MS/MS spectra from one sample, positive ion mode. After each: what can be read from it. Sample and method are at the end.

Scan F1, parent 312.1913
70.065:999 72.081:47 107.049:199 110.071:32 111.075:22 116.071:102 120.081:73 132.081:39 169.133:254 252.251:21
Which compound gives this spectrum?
Fragments: 169.133 C9H17N2O+, 107.049 C7H7O+, 70.065 C4H8N+. [M+H]+ of C15H25N3O4; a weak lead is Pro-Val-Pro, CC(C)C(NC(=O)C1CCCN1)C(=O)N1CCCC1C(=O)O or something close to it. Likely class: Carboxylic acids and derivatives. (p = 0.63). RT = 5.0 min CE 50.
Candidates for C15H25N3O4 [M+H]+, with the chance of each: Pro-Val-Pro, CC(C)C(NC(=O)C1CCCN1)C(=O)N1CCCC1C(=O)O, p=0.63; Val-pro-pro, CC(C)C(N)C(=O)N1CCCC1C(=O)N1CCCC1C(=O)O, p=0.06; not listed, p=0.31

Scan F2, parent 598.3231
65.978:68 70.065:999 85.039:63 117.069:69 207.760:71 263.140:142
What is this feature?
Small ions: 117.069 C9H9+, 70.065 C4H8N+. RT = 5.0 min CE 50.

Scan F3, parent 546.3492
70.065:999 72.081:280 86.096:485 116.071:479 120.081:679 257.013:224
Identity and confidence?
Small ions: 120.081 C8H10N+, 86.096 C5H12N+, 70.065 C4H8N+. RT = 5.0 min CE 50.

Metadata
Organism or sample type: Escherichia coli
Acquired on: Thermo Orbitrap Exploris 240
Run details: time: 0 h; material: culture supernatant; treatment: untreated growth control; strain: clinical isolate
Dataset: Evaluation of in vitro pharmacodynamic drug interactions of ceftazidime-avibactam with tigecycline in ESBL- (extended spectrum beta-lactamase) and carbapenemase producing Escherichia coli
